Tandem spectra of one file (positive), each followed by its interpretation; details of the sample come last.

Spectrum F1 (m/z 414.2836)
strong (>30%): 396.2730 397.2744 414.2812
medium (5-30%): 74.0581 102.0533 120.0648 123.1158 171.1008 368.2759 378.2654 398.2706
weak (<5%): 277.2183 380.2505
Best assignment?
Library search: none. Formula: undetermined. Small ions: 123.1158 C9H15+, 120.0648 C4H10NO3+, 102.0533 C4H8NO2+.

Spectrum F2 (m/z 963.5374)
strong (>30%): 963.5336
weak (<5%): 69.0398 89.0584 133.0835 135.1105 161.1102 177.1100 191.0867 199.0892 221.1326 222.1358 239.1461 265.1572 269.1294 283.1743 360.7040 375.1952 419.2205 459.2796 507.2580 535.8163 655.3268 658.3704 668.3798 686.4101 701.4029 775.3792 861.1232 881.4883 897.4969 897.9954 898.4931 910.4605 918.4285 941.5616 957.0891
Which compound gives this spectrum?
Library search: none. Formula: undetermined. Small ions: 135.1105 C5H15N2O2+, 89.0584 C4H9O2+.

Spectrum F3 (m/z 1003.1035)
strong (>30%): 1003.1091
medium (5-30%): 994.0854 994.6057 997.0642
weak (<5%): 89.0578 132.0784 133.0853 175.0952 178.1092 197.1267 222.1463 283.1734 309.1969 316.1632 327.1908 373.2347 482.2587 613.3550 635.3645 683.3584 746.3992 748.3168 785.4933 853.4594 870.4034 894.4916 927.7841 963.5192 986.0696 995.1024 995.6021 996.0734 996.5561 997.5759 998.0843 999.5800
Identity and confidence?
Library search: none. Formula: undetermined. Small ions: 133.0853 C6H13O3+, 89.0578 C4H9O2+. Often a marker: 133.0853 (polyethylene glycol unit), 89.0578 (polyethylene glycol unit); isomers are possible.

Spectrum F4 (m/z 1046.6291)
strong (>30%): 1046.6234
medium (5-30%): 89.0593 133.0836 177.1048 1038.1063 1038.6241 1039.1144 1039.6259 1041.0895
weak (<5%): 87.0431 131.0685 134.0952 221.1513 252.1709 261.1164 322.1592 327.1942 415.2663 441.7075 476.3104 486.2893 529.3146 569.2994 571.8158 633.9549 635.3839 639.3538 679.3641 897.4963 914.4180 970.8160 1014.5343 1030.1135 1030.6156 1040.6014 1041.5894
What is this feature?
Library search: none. Formula: undetermined. Small ions: 134.0952 C9H12N+, 89.0593 C4H9O2+, 87.0431 C4H7O2+. Often a marker: 89.0593 (polyethylene glycol unit); isomers are possible.

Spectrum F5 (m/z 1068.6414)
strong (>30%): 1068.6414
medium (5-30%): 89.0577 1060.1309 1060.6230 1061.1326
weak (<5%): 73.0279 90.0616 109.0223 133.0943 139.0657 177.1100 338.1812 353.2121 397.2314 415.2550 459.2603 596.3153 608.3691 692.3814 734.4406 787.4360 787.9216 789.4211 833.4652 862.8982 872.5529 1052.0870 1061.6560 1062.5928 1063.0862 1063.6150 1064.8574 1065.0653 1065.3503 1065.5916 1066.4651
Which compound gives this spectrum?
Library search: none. Formula: undetermined. Small ions: 89.0577 C4H9O2+, 73.0279 C3H5O2+. Often a marker: 89.0577 (polyethylene glycol unit); isomers are possible.

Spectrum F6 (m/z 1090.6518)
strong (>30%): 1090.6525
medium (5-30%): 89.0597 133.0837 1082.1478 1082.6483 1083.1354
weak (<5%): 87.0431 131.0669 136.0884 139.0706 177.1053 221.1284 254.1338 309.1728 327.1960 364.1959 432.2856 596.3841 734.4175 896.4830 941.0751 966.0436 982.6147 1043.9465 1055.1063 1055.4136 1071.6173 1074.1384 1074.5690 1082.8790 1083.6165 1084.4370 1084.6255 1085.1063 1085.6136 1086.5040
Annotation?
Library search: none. Formula: undetermined. Small ions: 89.0597 C4H9O2+, 87.0431 C4H7O2+. Often a marker: 89.0597 (polyethylene glycol unit); isomers are possible.

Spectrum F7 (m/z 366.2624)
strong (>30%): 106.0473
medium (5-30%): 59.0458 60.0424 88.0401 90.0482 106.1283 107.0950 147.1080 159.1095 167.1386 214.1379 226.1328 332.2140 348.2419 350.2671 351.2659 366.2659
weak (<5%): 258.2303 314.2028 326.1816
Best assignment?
Composition C21H36NO4+; not identified further. Another ion of the same compound would help confirm this. Some main peaks are unassigned, so the spectrum may be mixed.

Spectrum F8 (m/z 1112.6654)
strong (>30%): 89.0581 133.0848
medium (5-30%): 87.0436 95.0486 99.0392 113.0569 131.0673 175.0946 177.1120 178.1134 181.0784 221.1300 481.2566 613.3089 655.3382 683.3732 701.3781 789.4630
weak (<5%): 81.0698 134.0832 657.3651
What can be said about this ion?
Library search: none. Formula: undetermined. Small ions: 95.0486 C6H7O+, 89.0581 C4H9O2+, 87.0436 C4H7O2+. Often a marker: 89.0581 (polyethylene glycol unit); isomers are possible.
